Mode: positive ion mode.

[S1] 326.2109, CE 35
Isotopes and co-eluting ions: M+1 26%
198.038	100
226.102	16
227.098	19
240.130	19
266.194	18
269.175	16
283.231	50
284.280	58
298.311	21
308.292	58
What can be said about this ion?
Tentative composition C21H28NO2+. This scan alone may not settle the call. Much of the strong signal is not assigned to this ion. RT 96.0 min.

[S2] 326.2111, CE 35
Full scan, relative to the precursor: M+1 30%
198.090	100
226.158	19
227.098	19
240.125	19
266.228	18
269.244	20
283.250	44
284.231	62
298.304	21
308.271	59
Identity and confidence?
Tentative composition C21H28NO2+. This scan alone may not settle the call. Much of the strong signal is not assigned to this ion. RT 96.1 min.

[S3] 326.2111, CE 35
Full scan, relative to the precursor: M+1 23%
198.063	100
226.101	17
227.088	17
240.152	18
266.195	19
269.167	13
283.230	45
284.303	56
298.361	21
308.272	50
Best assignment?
Tentative composition C21H28NO2+. This scan alone may not settle the call. Much of the strong signal is not assigned to this ion. RT 96.1 min.

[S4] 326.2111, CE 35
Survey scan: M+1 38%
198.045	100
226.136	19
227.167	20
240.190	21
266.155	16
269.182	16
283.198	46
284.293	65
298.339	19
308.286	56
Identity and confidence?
Tentative composition C21H28NO2+. This scan alone may not settle the call. Much of the strong signal is not assigned to this ion. RT 96.1 min.

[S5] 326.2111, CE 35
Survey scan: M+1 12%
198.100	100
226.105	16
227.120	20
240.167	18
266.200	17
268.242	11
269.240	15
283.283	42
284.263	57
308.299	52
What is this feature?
Tentative composition C21H28NO2+. This scan alone may not settle the call. Much of the strong signal is not assigned to this ion. RT 96.2 min.

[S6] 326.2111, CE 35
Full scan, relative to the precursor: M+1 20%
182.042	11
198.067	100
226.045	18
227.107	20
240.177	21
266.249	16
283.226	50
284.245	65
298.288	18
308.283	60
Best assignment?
Tentative composition C21H28NO2+. Much of the strong signal is not assigned to this ion. RT 96.2 min.

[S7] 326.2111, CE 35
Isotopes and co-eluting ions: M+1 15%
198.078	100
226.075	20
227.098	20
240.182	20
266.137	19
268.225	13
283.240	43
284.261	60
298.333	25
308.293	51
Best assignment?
Tentative composition C21H28NO2+. This scan alone may not settle the call. Much of the strong signal is not assigned to this ion. RT 96.2 min.

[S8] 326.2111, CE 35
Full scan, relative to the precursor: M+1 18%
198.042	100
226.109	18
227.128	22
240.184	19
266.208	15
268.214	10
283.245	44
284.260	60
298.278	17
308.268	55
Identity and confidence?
Tentative composition C21H28NO2+. This scan alone may not settle the call. Much of the strong signal is not assigned to this ion. RT 96.3 min.

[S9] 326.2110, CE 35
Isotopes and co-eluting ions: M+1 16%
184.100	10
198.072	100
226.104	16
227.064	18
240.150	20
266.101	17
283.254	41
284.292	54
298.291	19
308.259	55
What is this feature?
Tentative composition C21H28NO2+. This scan alone may not settle the call. Much of the strong signal is not assigned to this ion. RT 96.3 min.

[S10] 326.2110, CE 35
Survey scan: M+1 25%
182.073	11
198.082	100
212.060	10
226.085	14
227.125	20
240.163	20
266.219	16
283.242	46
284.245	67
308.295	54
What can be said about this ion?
Tentative composition C21H28NO2+. This scan alone may not settle the call. Much of the strong signal is not assigned to this ion. RT 96.3 min.

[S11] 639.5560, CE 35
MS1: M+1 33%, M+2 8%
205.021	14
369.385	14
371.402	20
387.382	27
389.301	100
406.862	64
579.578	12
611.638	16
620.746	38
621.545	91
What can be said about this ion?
Tentative composition C39H75O6+. Much of the strong signal is not assigned to this ion. RT 96.4 min.

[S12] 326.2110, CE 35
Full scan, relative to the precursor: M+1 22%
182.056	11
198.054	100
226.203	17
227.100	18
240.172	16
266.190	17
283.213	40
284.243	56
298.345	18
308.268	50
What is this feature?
Tentative composition C21H28NO2+. Much of the strong signal is not assigned to this ion. RT 96.5 min.

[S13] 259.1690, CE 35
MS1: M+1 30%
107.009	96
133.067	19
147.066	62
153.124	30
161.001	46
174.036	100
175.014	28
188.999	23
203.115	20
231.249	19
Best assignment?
Unknown. RT 96.8 min.

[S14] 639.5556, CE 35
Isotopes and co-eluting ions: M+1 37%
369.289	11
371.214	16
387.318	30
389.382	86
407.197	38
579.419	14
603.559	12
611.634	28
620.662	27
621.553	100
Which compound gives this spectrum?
Tentative composition C39H75O6+. RT 96.8 min.

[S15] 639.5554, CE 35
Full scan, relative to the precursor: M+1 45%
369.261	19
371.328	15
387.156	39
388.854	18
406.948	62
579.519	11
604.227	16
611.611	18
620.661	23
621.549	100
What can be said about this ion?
Tentative composition C39H75O6+. Much of the strong signal is not assigned to this ion. RT 96.9 min.

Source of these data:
Listed for the study as a whole: Petroselinum crispum, blank sample
Instrument: LTQ-FT (Thermo Fisher Scientific)
This injection: cultivar: Paramount; organism: Petroselinum crispum; tissue: root
Project: LC-MS analysis of parsley
Repository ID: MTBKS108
